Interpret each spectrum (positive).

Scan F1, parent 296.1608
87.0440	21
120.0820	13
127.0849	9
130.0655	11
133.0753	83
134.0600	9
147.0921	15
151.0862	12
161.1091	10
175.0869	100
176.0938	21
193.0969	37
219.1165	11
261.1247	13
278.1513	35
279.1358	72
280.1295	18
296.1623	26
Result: Likely formula C14H21N3O4 ([M+H]+, ion C14H22N3O4+). A better scan would help confirm this. Eluted at 2.2 min.
Peak assignments: m/z 87.0440 C4H7O2+; m/z 130.0655 C9H8N+ (loss of C5H14N2O4); m/z 133.0753 C8H9N2+ (loss of C6H13NO4); m/z 134.0600 C8H8NO+ (loss of C6H14N2O3); m/z 151.0862 C8H11N2O+ (loss of C6H11NO3); m/z 175.0869 C10H11N2O+ (loss of C4H11NO3); m/z 176.0938 C10H12N2O+•; m/z 193.0969 C10H13N2O2+ (loss of C4H9NO2); m/z 261.1247 C14H17N2O3+ (loss of H2O + NH3); m/z 278.1513 C14H20N3O3+ (loss of H2O); m/z 279.1358 C14H19N2O4+ (loss of NH3); m/z 280.1295 C13H18N3O4+ (loss of CH4)

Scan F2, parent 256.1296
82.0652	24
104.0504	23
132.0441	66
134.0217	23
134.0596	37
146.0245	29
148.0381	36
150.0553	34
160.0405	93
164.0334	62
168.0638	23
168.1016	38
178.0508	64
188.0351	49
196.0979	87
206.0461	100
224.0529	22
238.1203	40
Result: Neutral losses: H2O to 238.1203. Low-mass fragments fit 104.0504 C7H6N+, 82.0652 C5H8N+. No confident formula. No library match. Eluted at 2.1 min.

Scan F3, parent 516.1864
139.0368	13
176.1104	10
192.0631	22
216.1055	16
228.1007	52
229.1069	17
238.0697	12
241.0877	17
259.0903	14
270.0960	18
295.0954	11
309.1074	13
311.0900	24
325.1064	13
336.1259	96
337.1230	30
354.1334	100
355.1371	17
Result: Tentative composition C26H30NO10+. Eluted at 2.0 min.
Peak assignments: m/z 228.1007 C14H14NO2+; m/z 238.0697 C11H12NO5+; m/z 241.0877 C18H11N+•; m/z 270.0960 C12H16NO6+; m/z 295.0954 C18H15O4+; m/z 311.0900 C18H15O5+; m/z 325.1064 C19H17O5+ (loss of C7H13NO5); m/z 337.1230 C24H17O2+ (loss of C2H13NO8); m/z 354.1334 C20H20NO5+ (loss of C6H10O5)

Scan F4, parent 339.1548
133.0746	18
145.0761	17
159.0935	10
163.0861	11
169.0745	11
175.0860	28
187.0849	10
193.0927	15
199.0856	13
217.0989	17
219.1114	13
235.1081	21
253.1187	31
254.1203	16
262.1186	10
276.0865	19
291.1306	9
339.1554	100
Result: Tentative composition C16H23N2O6+. A better scan would help confirm this. Eluted at 2.0 min.
Peak assignments: m/z 145.0761 C9H9N2+ (loss of C7H14O6); m/z 163.0861 C9H11N2O+ (loss of C7H12O5); m/z 169.0745 C8H11NO3+•; m/z 175.0860 C10H11N2O+ (loss of C6H12O5); m/z 219.1114 C12H15N2O2+ (loss of C4H8O4); m/z 235.1081 C12H15N2O3+ (loss of C4H8O3); m/z 253.1187 C12H17N2O4+ (loss of C4H6O2); m/z 262.1186 C15H18O4+•; m/z 276.0865 C14H14NO5+ (loss of C2H9NO); m/z 339.1554 precursor

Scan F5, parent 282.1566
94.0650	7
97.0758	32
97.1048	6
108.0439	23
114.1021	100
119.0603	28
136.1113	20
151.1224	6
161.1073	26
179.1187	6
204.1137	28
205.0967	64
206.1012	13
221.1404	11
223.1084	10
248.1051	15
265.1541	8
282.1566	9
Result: Low-mass fragments fit 151.1224 C9H15N2+, 97.0758 C5H9N2+, 94.0650 C6H8N+. Candidate ion formulas, none certain: C12H20N5O3+ (score 0.26, explains 85%). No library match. Eluted at 2.3 min.

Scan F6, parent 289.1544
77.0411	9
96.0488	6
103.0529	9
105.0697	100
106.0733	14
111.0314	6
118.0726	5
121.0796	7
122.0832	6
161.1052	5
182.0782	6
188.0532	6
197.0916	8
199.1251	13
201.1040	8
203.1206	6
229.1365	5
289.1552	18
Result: Likely formula C16H20N2O3 ([M+H]+, ion C16H21N2O3+). Eluted at 2.7 min.
Peak assignments: m/z 103.0529 C8H7+ (loss of C8H14N2O3); m/z 105.0697 C8H9+ (loss of C8H12N2O3); m/z 197.0916 C9H13N2O3+ (loss of C7H8); m/z 289.1552 precursor

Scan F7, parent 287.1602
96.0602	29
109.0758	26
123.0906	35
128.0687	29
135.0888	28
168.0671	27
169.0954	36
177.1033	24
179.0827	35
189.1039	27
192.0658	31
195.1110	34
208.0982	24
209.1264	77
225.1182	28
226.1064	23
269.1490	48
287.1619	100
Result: Neutral losses: H2O to 269.1490. Low-mass fragments fit 109.0758 C6H9N2+. No confident formula. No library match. Eluted at 2.3 min.

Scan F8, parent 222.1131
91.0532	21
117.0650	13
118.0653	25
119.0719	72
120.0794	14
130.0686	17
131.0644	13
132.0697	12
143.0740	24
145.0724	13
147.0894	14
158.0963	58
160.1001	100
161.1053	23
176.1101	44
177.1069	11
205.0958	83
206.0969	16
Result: Likely formula C12H15NO3 ([M+H]+, ion C12H16NO3+). Eluted at 2.2 min.

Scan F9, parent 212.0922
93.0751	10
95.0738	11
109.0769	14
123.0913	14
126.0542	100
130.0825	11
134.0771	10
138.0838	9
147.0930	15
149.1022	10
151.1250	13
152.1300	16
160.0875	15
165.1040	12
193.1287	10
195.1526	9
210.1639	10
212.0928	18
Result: Tentative composition C10H14NO4+. Some main peaks are unassigned, so the spectrum may be mixed. Eluted at 2.2 min.

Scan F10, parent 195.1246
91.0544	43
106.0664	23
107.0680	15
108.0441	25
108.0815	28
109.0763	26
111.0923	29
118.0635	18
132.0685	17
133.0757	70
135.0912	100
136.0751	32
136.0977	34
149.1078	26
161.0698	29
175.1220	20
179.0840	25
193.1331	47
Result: Low-mass fragments fit 133.0757 C8H9N2+, 111.0923 C6H11N2+, 109.0763 C6H9N2+, 108.0815 C7H10N+. No confident formula. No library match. Eluted at 2.7 min.

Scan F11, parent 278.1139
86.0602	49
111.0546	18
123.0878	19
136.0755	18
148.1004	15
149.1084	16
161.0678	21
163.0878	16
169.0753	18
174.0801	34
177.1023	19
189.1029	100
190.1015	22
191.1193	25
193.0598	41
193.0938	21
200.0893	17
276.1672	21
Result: Candidate ion formulas, none certain: C13H16N3O4+ (score 0.51, explains 54%). If right, neutral C13H15N3O4, [M+H]+. Under C13H16N3O4+: fragment formulas: 193.0598 C9H9N2O3+, 189.1029 C11H13N2O+, 177.1023 C10H13N2O+, 169.0753 C11H9N2+, 149.1084 C9H13N2+, 136.0755 C8H10NO+, 111.0546 C5H7N2O+, 86.0602 C4H8NO+. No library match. Eluted at 2.0 min.

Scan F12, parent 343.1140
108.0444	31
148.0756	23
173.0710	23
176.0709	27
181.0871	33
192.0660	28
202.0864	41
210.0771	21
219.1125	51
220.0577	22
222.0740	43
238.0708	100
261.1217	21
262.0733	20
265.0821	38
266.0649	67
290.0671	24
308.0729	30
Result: Tentative composition C14H19N2O8+. Eluted at 2.1 min.
Peak assignments: m/z 108.0444 C6H6NO+; m/z 148.0756 C9H10NO+ (loss of C5H9NO7); m/z 173.0710 C10H9N2O+ (loss of C4H10O7); m/z 176.0709 C10H10NO2+ (loss of C4H9NO6); m/z 181.0871 C10H13O3+ (loss of C4H6N2O5); m/z 192.0660 C10H10NO3+ (loss of C4H9NO5); m/z 202.0864 C12H12NO2+ (loss of C2H7NO6); m/z 210.0771 C10H12NO4+ (loss of C4H7NO4); m/z 219.1125 C12H15N2O2+ (loss of C2H4O6); m/z 238.0708 C11H12NO5+ (loss of C3H7NO3); m/z 265.0821 C12H13N2O5+ (loss of C2H6O3); m/z 266.0649 C12H12NO6+ (loss of C2H7NO2); m/z 290.0671 C14H12NO6+ (loss of 2 H2O + NH3)

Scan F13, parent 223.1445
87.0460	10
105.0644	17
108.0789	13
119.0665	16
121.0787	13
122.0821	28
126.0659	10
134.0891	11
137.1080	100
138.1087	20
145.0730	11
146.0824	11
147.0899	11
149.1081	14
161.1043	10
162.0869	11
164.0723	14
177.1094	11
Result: Tentative composition C12H19N2O2+. Some main peaks are unassigned, so the spectrum may be mixed. Eluted at 2.4 min.

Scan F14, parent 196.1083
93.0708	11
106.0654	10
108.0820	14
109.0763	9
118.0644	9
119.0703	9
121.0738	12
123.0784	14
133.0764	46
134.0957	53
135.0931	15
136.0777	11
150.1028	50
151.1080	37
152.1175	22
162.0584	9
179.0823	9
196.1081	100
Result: The ion is C9H14N3O2+. Eluted at 2.4 min.
Peak assignments: m/z 93.0708 C7H9+ (loss of C2H5N3O2); m/z 106.0654 C7H8N+ (loss of C2H6N2O2); m/z 109.0763 C6H9N2+ (loss of C3H5NO2); m/z 118.0644 C8H8N+ (loss of CH6N2O2); m/z 123.0784 C6H9N3+•; m/z 133.0764 C8H9N2+ (loss of CH5NO2); m/z 150.1028 C8H12N3+ (loss of CH2O2); m/z 152.1175 C8H14N3+ (loss of CO2); m/z 179.0823 C9H11N2O2+ (loss of NH3); m/z 196.1081 precursor

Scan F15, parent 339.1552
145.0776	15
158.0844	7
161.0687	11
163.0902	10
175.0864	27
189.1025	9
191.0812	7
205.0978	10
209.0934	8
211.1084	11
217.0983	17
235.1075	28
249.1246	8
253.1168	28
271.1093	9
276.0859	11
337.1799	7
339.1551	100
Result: Candidate ion formulas, none certain: C16H23N2O6+ (score 0.21, explains 74%). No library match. Eluted at 2.0 min.

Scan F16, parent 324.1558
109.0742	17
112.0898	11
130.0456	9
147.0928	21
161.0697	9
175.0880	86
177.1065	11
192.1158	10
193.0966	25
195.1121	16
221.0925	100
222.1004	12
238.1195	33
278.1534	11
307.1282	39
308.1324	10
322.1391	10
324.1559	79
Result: Likely formula C15H21N3O5 ([M+H]+, ion C15H22N3O5+). Eluted at 2.5 min.
Peak assignments: m/z 161.0697 C9H9N2O+ (loss of C6H13NO4); m/z 192.1158 C12H16O2+•; m/z 193.0966 C10H13N2O2+ (loss of C5H9NO3); m/z 195.1121 C10H15N2O2+ (loss of C5H7NO3); m/z 221.0925 C11H13N2O3+ (loss of C4H9NO2); m/z 222.1004 C11H14N2O3+•; m/z 238.1195 C11H16N3O3+ (loss of C4H6O2); m/z 307.1282 C15H19N2O5+ (loss of NH3); m/z 324.1559 precursor

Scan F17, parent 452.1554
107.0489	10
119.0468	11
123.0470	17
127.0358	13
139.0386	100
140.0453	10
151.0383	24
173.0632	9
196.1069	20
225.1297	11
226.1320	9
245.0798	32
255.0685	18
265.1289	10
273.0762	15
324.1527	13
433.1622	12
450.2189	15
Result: Tentative composition C21H26NO10+. Eluted at 2.4 min.
Peak assignments: m/z 107.0489 C7H7O+; m/z 139.0386 C7H7O3+; m/z 151.0383 C8H7O3+; m/z 245.0798 C14H13O4+; m/z 265.1289 C11H21O7+ (loss of C10H5NO3); m/z 273.0762 C15H13O5+ (loss of C6H13NO5)

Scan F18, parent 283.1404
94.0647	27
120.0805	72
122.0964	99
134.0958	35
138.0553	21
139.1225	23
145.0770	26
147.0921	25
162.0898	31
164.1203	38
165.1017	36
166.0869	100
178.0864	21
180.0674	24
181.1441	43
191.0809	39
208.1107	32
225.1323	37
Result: Low-mass fragments fit 139.1225 C8H15N2+, 122.0964 C8H12N+, 120.0805 C8H10N+, 94.0647 C6H8N+. Candidate ion formulas, none certain: C12H19N4O4+ (score 0.17, explains 87%). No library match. Eluted at 2.4 min.

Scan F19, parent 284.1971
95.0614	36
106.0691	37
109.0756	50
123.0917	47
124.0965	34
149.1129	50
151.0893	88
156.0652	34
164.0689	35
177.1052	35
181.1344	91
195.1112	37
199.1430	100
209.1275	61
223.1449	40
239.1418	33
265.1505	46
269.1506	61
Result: Tentative composition C14H26N3O3+. A better scan would help confirm this. Some main peaks are unassigned, so the spectrum may be mixed. Eluted at 2.2 min.

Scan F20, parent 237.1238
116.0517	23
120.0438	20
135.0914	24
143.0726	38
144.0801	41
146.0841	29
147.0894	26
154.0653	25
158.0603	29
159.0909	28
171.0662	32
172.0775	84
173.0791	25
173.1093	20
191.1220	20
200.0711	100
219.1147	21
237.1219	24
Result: Tentative composition C12H17N2O3+. Eluted at 2.2 min.

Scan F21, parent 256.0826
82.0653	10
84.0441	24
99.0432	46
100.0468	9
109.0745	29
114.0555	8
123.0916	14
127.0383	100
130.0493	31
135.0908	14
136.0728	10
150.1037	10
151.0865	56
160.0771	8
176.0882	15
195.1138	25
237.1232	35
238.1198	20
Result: Tentative composition C11H14NO6+. A better scan would help confirm this. Eluted at 2.3 min.

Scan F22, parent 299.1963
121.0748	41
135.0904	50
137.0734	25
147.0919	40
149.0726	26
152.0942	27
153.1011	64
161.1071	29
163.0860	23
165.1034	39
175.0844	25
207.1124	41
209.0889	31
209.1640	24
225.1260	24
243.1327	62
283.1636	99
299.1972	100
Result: Tentative composition C15H27N2O4+. Eluted at 2.5 min.
Peak assignments: m/z 121.0748 C7H9N2+ (loss of C8H18O4); m/z 152.0942 C8H12N2O+•; m/z 153.1011 C8H13N2O+ (loss of C7H14O3); m/z 161.1071 C10H13N2+ (loss of C5H14O4); m/z 163.0860 C9H11N2O+ (loss of C6H16O3); m/z 165.1034 C9H13N2O+ (loss of C6H14O3); m/z 209.1640 C12H21N2O+ (loss of C3H6O3); m/z 243.1327 C11H19N2O4+ (loss of C4H8); m/z 283.1636 C14H23N2O4+ (loss of CH4); m/z 299.1972 precursor

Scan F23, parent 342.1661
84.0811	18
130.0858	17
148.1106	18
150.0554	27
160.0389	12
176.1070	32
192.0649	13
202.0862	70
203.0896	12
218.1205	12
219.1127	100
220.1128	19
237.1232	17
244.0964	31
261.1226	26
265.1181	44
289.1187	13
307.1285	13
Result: Tentative composition C15H24N3O6+. Eluted at 2.2 min.
Peak assignments: m/z 84.0811 C5H10N+; m/z 130.0858 C6H12NO2+; m/z 150.0554 C8H8NO2+ (loss of C7H16N2O4); m/z 160.0389 C9H6NO2+ (loss of C6H18N2O4); m/z 176.1070 C11H14NO+ (loss of C4H10N2O5); m/z 192.0649 C10H10NO3+ (loss of C5H14N2O3); m/z 202.0862 C12H12NO2+ (loss of C3H12N2O4); m/z 219.1127 C12H15N2O2+ (loss of C3H9NO4); m/z 237.1232 C12H17N2O3+ (loss of C3H7NO3); m/z 244.0964 C14H14NO3+ (loss of CH10N2O3); m/z 261.1226 C14H17N2O3+ (loss of CH7NO3); m/z 265.1181 C13H17N2O4+ (loss of C2H7NO2); m/z 289.1187 C15H17N2O4+ (loss of 2 H2O + NH3); m/z 307.1285 C15H19N2O5+ (loss of H2O + NH3)

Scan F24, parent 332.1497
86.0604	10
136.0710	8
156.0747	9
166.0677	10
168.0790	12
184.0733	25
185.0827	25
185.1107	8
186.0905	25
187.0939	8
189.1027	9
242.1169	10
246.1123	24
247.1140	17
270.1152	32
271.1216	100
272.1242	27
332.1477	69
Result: Likely formula C18H21NO5 ([M+H]+, ion C18H22NO5+). Eluted at 2.7 min.
Peak assignments: m/z 86.0604 C4H8NO+; m/z 168.0790 C9H12O3+•; m/z 184.0733 C9H12O4+•; m/z 185.0827 C12H11NO+•; m/z 186.0905 C12H12NO+ (loss of C6H10O4); m/z 242.1169 C15H16NO2+ (loss of C3H6O3); m/z 246.1123 C14H16NO3+ (loss of C4H6O2); m/z 271.1216 C16H17NO3+•; m/z 332.1477 precursor

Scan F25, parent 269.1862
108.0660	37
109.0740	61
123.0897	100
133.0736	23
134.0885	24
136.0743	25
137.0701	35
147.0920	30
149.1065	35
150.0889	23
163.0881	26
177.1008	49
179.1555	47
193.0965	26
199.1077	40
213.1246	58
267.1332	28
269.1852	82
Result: Neutral losses: C4H8 to 213.1246. Low-mass fragments fit 108.0660 C3H10NO3+. No confident formula. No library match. Eluted at 2.5 min.

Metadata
Species: Solanum tuberosum
MS platform: maXis Impact
Material: potato tuber
Method: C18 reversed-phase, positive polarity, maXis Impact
Flesh color: Red
Strain: Mountain Rose
Treatment: Chips
Study: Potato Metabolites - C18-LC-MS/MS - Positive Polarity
